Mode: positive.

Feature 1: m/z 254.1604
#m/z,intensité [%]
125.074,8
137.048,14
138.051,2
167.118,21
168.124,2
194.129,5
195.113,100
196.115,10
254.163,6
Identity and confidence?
[M+H]+ of C11H19N5O2; a weak lead is Verpacamide A, NC(N)=NCCCC1NC(=O)C2CCCN2C1=O or something close to it. Likely class: Carboxylic acids and derivatives. It comes off at 0.5 min.
Peak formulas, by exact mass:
254.163 C11H20N5O2+ precursor
195.113 C10H15N2O2+
194.129 C10H16N3O+
167.118 C9H15N2O+
Chance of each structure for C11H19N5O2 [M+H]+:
Verpacamide A, NC(N)=NCCCC1NC(=O)C2CCCN2C1=O (0.50)
none of these (0.50)

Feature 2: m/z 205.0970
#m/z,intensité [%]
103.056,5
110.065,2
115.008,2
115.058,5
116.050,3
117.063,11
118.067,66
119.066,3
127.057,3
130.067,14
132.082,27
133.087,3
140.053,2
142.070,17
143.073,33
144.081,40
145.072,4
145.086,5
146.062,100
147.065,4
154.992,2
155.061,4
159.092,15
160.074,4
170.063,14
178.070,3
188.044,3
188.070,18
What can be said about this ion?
Composition C11H13N2O2+; not identified further. A better scan would help confirm this. Some main peaks are unassigned, so the spectrum may be mixed. It comes off at 0.8 min.

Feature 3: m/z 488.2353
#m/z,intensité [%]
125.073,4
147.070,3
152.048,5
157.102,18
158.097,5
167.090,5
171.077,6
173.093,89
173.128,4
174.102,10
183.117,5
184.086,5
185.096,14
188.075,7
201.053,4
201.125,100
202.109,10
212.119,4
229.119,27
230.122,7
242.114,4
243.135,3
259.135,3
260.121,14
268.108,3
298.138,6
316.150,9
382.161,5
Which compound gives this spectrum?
Low-mass fragments fit 158.097 C11H12N+, 157.102 C12H13+. It comes off at 1.3 min.

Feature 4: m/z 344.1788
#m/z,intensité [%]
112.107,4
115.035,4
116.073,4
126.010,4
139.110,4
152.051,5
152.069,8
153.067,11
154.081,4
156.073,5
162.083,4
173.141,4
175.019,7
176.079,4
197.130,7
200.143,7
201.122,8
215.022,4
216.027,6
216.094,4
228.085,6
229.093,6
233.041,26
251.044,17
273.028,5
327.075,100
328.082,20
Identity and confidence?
Best ion formula, uncertain: C15H26N3O6+. A better scan would help confirm this. Some main peaks are unassigned, so the spectrum may be mixed. It comes off at 1.9 min.

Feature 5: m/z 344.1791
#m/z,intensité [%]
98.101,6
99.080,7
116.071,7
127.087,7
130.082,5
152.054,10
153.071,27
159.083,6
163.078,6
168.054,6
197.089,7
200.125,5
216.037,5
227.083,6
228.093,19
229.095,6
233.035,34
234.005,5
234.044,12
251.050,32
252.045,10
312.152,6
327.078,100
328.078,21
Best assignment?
Best ion formula, uncertain: C15H26N3O6+. A better scan would help confirm this. Some main peaks are unassigned, so the spectrum may be mixed. It comes off at 2.0 min.

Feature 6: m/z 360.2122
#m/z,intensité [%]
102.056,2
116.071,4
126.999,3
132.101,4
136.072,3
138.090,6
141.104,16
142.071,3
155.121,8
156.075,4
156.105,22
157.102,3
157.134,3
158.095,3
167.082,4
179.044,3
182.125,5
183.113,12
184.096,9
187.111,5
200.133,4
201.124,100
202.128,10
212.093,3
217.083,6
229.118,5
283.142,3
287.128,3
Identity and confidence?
C16H30N3O6+; most likely C16H29N3O6 as [M+H]+. No structure assigned. It comes off at 3.0 min.
Peak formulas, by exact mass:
229.118 C10H17N2O4+
217.083 C8H13N2O5+
201.124 C9H17N2O3+
187.111 C13H15O+
184.096 C9H14NO3+
183.113 C9H15N2O2+
141.104 C7H13N2O+
138.090 C8H12NO+
116.071 C5H10NO2+

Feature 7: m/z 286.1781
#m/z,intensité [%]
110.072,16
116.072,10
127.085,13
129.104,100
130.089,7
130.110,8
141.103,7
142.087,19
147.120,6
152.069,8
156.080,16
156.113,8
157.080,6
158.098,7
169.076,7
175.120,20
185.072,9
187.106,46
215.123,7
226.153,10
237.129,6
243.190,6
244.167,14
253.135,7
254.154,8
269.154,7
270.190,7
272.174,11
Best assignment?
Neutral losses: C2H2O to 244.167. Low-mass fragments fit 141.103 C7H13N2O+. It comes off at 3.7 min.

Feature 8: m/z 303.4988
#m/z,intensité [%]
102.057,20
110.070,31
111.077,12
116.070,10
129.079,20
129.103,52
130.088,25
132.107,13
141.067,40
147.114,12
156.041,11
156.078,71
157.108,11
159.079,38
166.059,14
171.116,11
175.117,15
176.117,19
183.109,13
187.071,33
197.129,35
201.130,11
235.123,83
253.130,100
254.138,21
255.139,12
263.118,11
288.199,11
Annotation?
No confident match or formula. It comes off at 3.9 min.

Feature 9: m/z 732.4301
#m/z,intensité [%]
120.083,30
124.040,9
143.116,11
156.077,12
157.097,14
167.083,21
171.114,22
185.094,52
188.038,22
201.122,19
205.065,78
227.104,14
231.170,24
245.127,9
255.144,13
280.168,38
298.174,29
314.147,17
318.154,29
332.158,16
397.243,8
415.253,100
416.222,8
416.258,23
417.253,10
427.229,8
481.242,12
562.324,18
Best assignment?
Best ion formula, uncertain: C36H58N7O9+. A better scan would help confirm this. It comes off at 4.1 min.
Peak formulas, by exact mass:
280.168 C19H22NO+
245.127 C14H17N2O2+
231.170 C11H23N2O3+
205.065 C15H9O+
201.122 C9H17N2O3+
171.114 C8H15N2O2+
167.083 C8H11N2O2+
157.097 C7H13N2O2+
156.077 C6H10N3O2+
124.040 C6H6NO2+

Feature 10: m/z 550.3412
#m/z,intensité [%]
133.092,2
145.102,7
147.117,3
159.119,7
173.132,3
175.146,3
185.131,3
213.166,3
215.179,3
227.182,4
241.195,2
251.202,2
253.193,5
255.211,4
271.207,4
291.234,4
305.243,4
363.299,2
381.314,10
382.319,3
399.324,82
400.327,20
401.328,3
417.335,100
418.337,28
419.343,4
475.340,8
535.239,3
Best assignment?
[M+NH4]+ of C27H48O8S; probably 5b-Cyprinol sulfate, CC(CCCC(CO)COS(=O)(=O)O)C1CCC2C3C(O)CC4CC(O)CCC4(C)C3CC(O)C12C or a near isomer. It comes off at 4.6 min.

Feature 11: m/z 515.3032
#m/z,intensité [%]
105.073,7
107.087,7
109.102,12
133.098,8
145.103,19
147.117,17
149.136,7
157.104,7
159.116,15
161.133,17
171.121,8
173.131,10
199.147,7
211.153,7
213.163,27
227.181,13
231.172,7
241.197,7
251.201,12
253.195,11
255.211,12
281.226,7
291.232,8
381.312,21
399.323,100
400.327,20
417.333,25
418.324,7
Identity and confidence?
Composition C27H47O7S+; not identified further. Likely class: Steroids and steroid derivatives. It comes off at 4.6 min.
Peak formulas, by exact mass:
417.333 C27H45O3+
281.226 C21H29+
255.211 C19H27+
253.195 C19H25+
251.201 C16H27O2+
241.197 C15H29S+
213.163 C16H21+
199.147 C15H19+
173.131 C13H17+
171.121 C10H19S+
161.133 C12H17+
159.116 C12H15+
157.104 C9H17S+
147.117 C11H15+
145.103 C8H17S+
109.102 C8H13+
107.087 C8H11+
105.073 C5H13S+

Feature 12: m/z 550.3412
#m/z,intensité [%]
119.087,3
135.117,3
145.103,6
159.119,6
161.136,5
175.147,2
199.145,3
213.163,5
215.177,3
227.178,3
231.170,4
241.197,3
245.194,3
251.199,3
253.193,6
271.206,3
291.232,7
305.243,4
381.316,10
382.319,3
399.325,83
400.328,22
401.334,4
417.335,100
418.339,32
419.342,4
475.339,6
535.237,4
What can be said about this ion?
Composition C27H52NO8S+; not identified further. It comes off at 4.6 min.

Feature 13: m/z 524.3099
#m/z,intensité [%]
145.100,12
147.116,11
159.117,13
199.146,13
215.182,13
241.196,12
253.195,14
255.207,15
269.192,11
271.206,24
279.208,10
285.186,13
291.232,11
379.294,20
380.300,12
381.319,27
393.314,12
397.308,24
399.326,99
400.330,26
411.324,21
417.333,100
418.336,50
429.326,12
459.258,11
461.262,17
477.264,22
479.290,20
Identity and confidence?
Neutral losses: CH3NO to 479.290. Low-mass fragments fit 159.117 C12H15+. It comes off at 4.7 min.

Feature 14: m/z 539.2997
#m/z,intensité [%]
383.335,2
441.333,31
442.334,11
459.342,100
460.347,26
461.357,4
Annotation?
C27H48NaO7S+; most likely C27H48O7S as [M+Na]+. No structure assigned. Likely class: Steroids and steroid derivatives. It comes off at 4.9 min.
Peak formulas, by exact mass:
459.342 C27H48NaO4+
441.333 C27H46NaO3+

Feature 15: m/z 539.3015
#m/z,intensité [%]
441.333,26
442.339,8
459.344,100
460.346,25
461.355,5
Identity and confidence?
C27H48NaO7S+; most likely C27H48O7S as [M+Na]+. No structure assigned. Likely class: Steroids and steroid derivatives. It comes off at 4.9 min.
Peak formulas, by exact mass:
459.344 C27H48NaO4+
441.333 C27H46NaO3+

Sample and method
Source given for the study: animalia
Mass spectrometer: maXis
Preparation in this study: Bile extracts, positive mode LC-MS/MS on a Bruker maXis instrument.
Material: bile
Method: positive mode LC-MS/MS, maXis
Dataset: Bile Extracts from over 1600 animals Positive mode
Tags: Bile Acids, Animals, Bile Salts
MassIVE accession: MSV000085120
